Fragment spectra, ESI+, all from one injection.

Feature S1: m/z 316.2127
peak 316.2125 I=281 <precursor> | peak 216.1234 I=52 <C10H18NO4+> | peak 149.0622 I=145 | peak 128.1069 I=69 <C7H14NO+> | peak 123.1185 I=446 |
peak 115.0402 I=106 <C5H7O3+> | peak 102.0921 I=999 <C5H12NO+> | peak 84.0797 I=85 | peak 81.0706 I=134 <C6H9+>
Result: Likely formula C16H29NO5 ([M+H]+, ion C16H30NO5+). Class: Fatty Acyls. Estimated probability 0.89. Eluted at 2.1 min.
Structure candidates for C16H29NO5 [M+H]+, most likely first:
- 11% COC(=O)CCC(=O)OCCN1C(C)(C)CC(O)CC1(C)C
- 3% CC1(C)CC(OC(=O)CCCC(=O)O)CC(C)(C)N1CCO (in silico)
- 3% COC(=O)CCC(=O)OC1CC(C)(C)N(CCO)C(C)(C)C1 (in silico)
- 83% not listed

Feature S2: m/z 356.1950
peak 356.1949 I=999 <precursor> | peak 272.1454 I=61 | peak 271.1428 I=366 | peak 244.1203 I=32 | peak 164.1071 I=87 <C10H14NO+>
Result: Likely formula C18H27N3O3 ([M+Na]+, ion C18H27N3NaO3+). This ion alone may not settle the call. Estimated probability 0.85. Eluted at 3.0 min.

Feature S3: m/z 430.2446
peak 430.2452 I=137 <precursor> | peak 331.2144 I=60 | peak 242.1382 I=59 <C12H20NO4+> | peak 217.1274 I=132 | peak 216.1243 I=999 <C10H18NO4+> |
peak 160.0707 I=42 | peak 159.0664 I=341 <C7H11O4+ from *CCOC(=O)CCC(=O)OC> | peak 123.1182 I=96 | peak 115.0402 I=91 <C5H7O3+ from *C(=O)CCC(=O)OC> | peak 102.0927 I=97 |
peak 99.0452 I=76 <C5H7O2+> | peak 84.0818 I=56 <C5H10N+ tetrahydropyridinium (piperidine type)>
Result: Likely COC(=O)CCC(=O)OCCN1C(C)(C)CC(OC(=O)CCC(=O)OC)CC1(C)C (C21H35NO8, [M+H]+). Class: Carboxylic acids and derivatives. Estimated probability 0.78. Eluted at 3.4 min.
Structure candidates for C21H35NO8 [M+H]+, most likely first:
- 78% COC(=O)CCC(=O)OCCN1C(C)(C)CC(OC(=O)CCC(=O)OC)CC1(C)C
- 22% not listed

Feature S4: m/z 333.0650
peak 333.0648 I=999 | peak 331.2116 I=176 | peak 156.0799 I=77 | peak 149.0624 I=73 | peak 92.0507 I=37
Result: Ion formula probably C12H14N4NaO4S+. A better scan would help confirm this. Eluted at 3.8 min.

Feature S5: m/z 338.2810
peak 338.2805 I=999 <precursor> | peak 331.2205 I=32 | peak 313.2032 I=36 | peak 228.1972 I=37 <C13H26NO2+> | peak 227.1622 I=70 |
peak 226.1554 I=460 <C11H20N3O2+> | peak 166.1339 I=78 <C9H16N3+> | peak 157.1020 I=31 <C12H13+> | peak 154.1354 I=57 | peak 142.0859 I=72 <C7H12NO2+> |
peak 116.0692 I=34
Result: Ion formula probably C19H36N3O2+. Estimated probability 0.58. Eluted at 4.9 min.

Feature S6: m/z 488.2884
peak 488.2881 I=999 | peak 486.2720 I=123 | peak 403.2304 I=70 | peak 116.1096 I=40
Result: Ion formula probably C28H39N3NaO3+. A better scan would help confirm this. Eluted at 5.0 min.

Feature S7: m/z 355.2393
peak 355.2411 I=100 <precursor> | peak 270.1900 I=139 | peak 241.2346 I=36 | peak 209.1326 I=39 | peak 186.1368 I=96 |
peak 185.1333 I=999 <C14H17+> | peak 160.1216 I=48 | peak 159.1170 I=730 <C12H15+> | peak 158.1049 I=46 | peak 157.1040 I=312 |
peak 156.0909 I=44 | peak 145.1030 I=37 | peak 143.0848 I=140 <C11H11+> | peak 132.0925 I=42 | peak 131.0863 I=163 <C10H11+> |
peak 129.0707 I=194 <C10H9+> | peak 125.0789 I=78 | peak 124.0763 I=966 <C7H10NO+> | peak 119.0869 I=56 | peak 117.0708 I=56 <C9H9+> |
peak 112.0747 I=63 <C6H10NO+> | peak 98.0613 I=358 <C5H8NO+> | peak 86.0616 I=35
Result: Ion formula probably C22H31N2O2+. Estimated probability 0.77. Eluted at 5.1 min.

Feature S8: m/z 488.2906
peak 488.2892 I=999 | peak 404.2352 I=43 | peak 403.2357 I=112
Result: Ion formula probably C28H39N3NaO3+. A better scan would help confirm this. Estimated probability 0.65. Eluted at 5.2 min.

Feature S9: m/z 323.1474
peak 323.1501 I=336 <precursor> | peak 321.2816 I=91 | peak 251.1230 I=55 | peak 210.1553 I=175 | peak 209.1520 I=999 <C11H22NaO2+> |
peak 139.0732 I=46 <C6H12NaO2+>
Result: Ion formula probably C15H24NaO6+. A better scan would help confirm this. Estimated probability 0.89. Eluted at 5.4 min.

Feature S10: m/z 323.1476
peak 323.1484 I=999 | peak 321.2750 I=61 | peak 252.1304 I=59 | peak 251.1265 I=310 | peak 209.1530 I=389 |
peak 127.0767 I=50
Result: Ion formula probably C15H24NaO6+. A better scan would help confirm this. Estimated probability 0.87. Eluted at 5.5 min.

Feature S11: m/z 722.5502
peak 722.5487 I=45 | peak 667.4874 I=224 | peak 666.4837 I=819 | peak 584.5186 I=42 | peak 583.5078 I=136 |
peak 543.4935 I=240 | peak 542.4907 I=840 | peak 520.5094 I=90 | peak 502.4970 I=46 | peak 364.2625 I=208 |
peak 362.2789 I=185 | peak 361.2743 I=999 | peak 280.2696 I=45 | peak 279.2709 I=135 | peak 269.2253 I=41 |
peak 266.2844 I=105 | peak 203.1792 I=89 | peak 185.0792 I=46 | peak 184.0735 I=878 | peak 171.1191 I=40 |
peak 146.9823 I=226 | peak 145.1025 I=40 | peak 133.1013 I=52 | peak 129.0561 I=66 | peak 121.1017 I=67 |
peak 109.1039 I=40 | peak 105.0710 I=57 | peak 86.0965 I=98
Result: Mass differences fit C6H12O6 to 542.4907. Eluted at 7.3 min.

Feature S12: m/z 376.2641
peak 376.2649 I=64 <precursor> | peak 337.2093 I=22 | peak 230.1547 I=23 | peak 185.1326 I=50 <C14H17+> | peak 171.1186 I=21 |
peak 160.1207 I=96 | peak 159.1179 I=470 <C12H15+> | peak 157.1009 I=22 | peak 146.1050 I=132 | peak 145.1016 I=999 <C11H13+> |
peak 143.0860 I=27 | peak 138.0957 I=24 | peak 133.1012 I=25 | peak 131.0857 I=133 <C10H11+> | peak 120.0882 I=75 |
peak 119.0860 I=683 <C9H11+> | peak 118.0746 I=25 | peak 117.0708 I=145 <C9H9+> | peak 98.0611 I=26 | peak 91.0558 I=34 |
peak 86.0606 I=217 <C4H8NO+>
Result: Likely formula C26H33NO ([M+H]+, ion C26H34NO+). Estimated probability 0.88. Eluted at 7.5 min.

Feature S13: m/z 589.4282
peak 589.4281 I=999 <precursor> | peak 586.0514 I=10 | peak 558.0159 I=13 | peak 519.2587 I=11 | peak 312.2991 I=25 |
peak 311.2947 I=134 <C20H39O2+>
Result: Ion formula probably C32H61O9+. A better scan would help confirm this. Estimated probability 0.67. Eluted at 7.9 min.
Structure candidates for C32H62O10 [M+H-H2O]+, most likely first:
- 21% polysorbate 60, CCCCCCCCCCCCCCCCCC(=O)OCCOCC(OCCO)C1OCC(OCCO)C1OCCO
- 79% not listed

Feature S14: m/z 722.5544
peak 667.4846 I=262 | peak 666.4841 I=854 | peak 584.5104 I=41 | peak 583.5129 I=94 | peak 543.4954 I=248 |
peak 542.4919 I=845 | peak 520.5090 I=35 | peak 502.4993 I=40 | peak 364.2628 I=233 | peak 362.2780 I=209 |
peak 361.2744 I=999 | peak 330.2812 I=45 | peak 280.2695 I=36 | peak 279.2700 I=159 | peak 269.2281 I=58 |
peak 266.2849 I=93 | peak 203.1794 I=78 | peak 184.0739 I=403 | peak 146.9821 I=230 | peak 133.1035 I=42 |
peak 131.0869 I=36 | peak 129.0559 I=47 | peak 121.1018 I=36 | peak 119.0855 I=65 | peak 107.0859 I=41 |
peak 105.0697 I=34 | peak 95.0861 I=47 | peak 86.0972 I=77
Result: Mass differences fit C6H12O6 to 542.4919. Eluted at 8.1 min.

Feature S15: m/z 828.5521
peak 828.5521 I=119 <precursor> | peak 826.5983 I=52 | peak 770.4861 I=43 | peak 769.4803 I=88 <C43H71NaO8P+ (C3H9N lost)> | peak 646.4915 I=41 |
peak 645.4880 I=112 | peak 623.5045 I=27 | peak 185.0749 I=31 | peak 184.0739 I=999 | peak 146.9814 I=76 |
peak 125.0003 I=26
Result: Ion formula probably C46H80NNaO8P+. Class: Glycerophospholipids. Estimated probability 0.89. Eluted at 8.2 min.

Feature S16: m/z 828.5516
peak 828.5532 I=163 <precursor> | peak 826.6005 I=61 | peak 808.5848 I=34 | peak 771.4798 I=23 | peak 770.4859 I=53 |
peak 769.4787 I=124 <C43H71NaO8P+ (C3H9N lost)> | peak 646.4944 I=65 | peak 645.4844 I=147 | peak 623.5061 I=40 | peak 185.0781 I=48 |
peak 184.0742 I=999 | peak 146.9824 I=90 | peak 86.0961 I=21
Result: Ion formula probably C46H80NNaO8P+. Class: Glycerophospholipids. Estimated probability 0.89. Eluted at 8.2 min.

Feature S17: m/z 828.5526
peak 828.5510 I=906 <precursor> | peak 826.5950 I=73 | peak 808.5837 I=23 | peak 773.5088 I=24 | peak 771.4844 I=102 |
peak 770.4812 I=391 | peak 769.4789 I=687 <C43H71NaO8P+ (C3H9N lost)> | peak 767.5186 I=41 | peak 649.5223 I=45 <C43H69O4+> | peak 647.4897 I=71 |
peak 646.4906 I=361 | peak 645.4857 I=775 | peak 643.5240 I=24 | peak 642.5170 I=23 | peak 641.5120 I=26 |
peak 624.5071 I=64 | peak 623.5029 I=152 | peak 441.2367 I=21 | peak 185.0770 I=60 | peak 184.0740 I=999 |
peak 164.9935 I=46 <C2H7NaO5P+> | peak 146.9821 I=463 | peak 86.0967 I=76 <C5H12N+>
Result: Ion formula probably C46H80NNaO8P+. Class: Glycerophospholipids. Estimated probability 0.89. Eluted at 8.3 min.

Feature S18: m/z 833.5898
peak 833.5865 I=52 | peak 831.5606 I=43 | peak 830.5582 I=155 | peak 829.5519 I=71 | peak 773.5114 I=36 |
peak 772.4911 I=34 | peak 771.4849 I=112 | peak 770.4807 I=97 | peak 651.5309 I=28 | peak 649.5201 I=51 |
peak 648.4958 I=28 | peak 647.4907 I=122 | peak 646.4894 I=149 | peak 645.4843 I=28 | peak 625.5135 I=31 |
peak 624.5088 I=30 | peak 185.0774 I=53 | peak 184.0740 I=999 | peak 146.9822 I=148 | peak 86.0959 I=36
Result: Likely the lipid PC 40:7 (C48H82NO8P, [M+H]+). What was isolated is the M+1 isotope of that ion. Estimated probability 0.77. Eluted at 8.5 min.

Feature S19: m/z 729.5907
peak 727.5712 I=85 | peak 726.5600 I=65 | peak 669.4998 I=49 | peak 668.4965 I=110 | peak 667.4857 I=111 |
peak 666.4820 I=28 | peak 545.5106 I=32 | peak 544.5055 I=99 | peak 543.4934 I=135 <C33H68O3P+> | peak 542.4918 I=52 |
peak 339.2899 I=26 | peak 185.0764 I=47 | peak 184.0742 I=999 | peak 146.9826 I=92 | peak 86.0972 I=27
Result: Tentatively the lipid SM 36:2;O2 (C41H81N2O6P, [M+H]+). Estimated probability 0.61. Eluted at 8.5 min.

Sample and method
Study organism: Mus musculus
MS platform: impact
Preparation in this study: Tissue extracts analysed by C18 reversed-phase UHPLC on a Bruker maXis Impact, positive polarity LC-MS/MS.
Method: C18 RP-UHPLC positive maXis Impact
Repository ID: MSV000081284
